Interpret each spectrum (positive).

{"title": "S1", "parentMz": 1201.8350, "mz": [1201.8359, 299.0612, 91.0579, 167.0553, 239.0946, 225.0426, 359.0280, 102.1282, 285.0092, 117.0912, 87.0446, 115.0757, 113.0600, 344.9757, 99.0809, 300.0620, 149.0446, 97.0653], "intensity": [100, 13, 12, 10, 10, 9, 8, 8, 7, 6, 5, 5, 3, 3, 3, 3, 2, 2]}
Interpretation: Likely siloxane background ion. Confidence 0.95. It comes off at 70.8 min.

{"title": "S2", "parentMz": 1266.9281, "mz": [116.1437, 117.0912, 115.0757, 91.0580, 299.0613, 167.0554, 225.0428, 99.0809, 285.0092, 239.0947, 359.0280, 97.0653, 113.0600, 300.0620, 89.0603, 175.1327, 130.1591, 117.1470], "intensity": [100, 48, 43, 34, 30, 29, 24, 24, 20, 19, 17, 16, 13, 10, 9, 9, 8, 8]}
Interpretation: Small ions: 130.1591 C8H20N+, 116.1437 C7H18N+, 89.0603 C4H9O2+. No confident formula. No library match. It comes off at 70.8 min.

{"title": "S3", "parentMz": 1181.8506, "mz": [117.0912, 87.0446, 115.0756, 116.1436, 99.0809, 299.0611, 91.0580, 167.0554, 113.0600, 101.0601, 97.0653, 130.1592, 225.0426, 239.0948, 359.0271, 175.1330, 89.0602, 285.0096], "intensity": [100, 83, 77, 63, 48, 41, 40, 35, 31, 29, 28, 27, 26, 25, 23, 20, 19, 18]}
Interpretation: Small ions: 130.1592 C8H20N+, 116.1436 C7H18N+, 89.0602 C4H9O2+, 87.0446 C4H7O2+. No confident formula. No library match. It comes off at 70.8 min.

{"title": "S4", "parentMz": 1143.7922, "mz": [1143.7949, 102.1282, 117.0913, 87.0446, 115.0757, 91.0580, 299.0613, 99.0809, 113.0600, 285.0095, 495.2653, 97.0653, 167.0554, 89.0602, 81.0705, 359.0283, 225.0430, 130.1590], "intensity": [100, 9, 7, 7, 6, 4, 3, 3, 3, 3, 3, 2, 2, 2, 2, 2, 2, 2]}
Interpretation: Small ions: 130.1590 C8H20N+, 102.1282 C6H16N+, 89.0602 C4H9O2+, 87.0446 C4H7O2+, 81.0705 C6H9+. No confident formula. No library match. It comes off at 70.9 min.

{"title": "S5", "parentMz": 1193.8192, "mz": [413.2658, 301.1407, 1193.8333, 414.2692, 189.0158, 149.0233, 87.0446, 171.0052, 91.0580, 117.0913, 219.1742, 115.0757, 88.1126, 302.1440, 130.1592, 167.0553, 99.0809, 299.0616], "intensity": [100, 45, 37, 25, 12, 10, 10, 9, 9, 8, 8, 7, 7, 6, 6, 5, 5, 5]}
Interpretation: Small ions: 130.1592 C8H20N+, 88.1126 C5H14N+, 87.0446 C4H7O2+. No confident formula. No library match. It comes off at 70.9 min.

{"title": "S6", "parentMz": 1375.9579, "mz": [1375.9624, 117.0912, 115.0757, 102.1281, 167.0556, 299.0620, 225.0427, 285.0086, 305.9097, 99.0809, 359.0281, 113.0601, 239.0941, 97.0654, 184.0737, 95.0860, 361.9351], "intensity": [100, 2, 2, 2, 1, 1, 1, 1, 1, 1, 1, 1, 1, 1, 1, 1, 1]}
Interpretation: Likely siloxane background ion. Confidence 0.95. It comes off at 71.0 min.

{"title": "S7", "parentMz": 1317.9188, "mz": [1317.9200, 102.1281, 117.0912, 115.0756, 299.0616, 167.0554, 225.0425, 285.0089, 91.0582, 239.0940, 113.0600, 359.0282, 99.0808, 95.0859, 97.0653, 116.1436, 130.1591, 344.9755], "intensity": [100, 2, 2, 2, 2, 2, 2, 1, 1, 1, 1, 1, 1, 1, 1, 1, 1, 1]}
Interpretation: Likely siloxane background ion. Confidence 0.95. It comes off at 71.0 min.

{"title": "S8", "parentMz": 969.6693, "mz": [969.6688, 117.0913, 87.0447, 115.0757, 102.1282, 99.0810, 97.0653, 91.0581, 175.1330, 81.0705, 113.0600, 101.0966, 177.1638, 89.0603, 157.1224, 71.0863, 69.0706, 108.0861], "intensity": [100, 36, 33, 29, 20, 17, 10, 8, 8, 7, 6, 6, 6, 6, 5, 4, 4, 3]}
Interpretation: Best ion formula, uncertain: C48H98NaO17+. Confidence 0.54. It comes off at 71.1 min.
Peaks: 69.0706: C5H9+; 71.0863: C5H11+; 81.0705: C6H9+; 87.0447: C4H7O2+; 89.0603: C4H9O2+; 97.0653: C6H9O+; 99.0810: C6H11O+; 101.0966: C6H13O+; 113.0600: C6H9O2+; 115.0757: C6H11O2+; 117.0913: C6H13O2+; 157.1224: C9H17O2+; 175.1330: C9H19O3+; 969.6688: C48H98NaO17+ (precursor)

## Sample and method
Organism: Theonella swinhoei
Mass spectrometer: Q Exactive
Strain: yellow chemotype
Title: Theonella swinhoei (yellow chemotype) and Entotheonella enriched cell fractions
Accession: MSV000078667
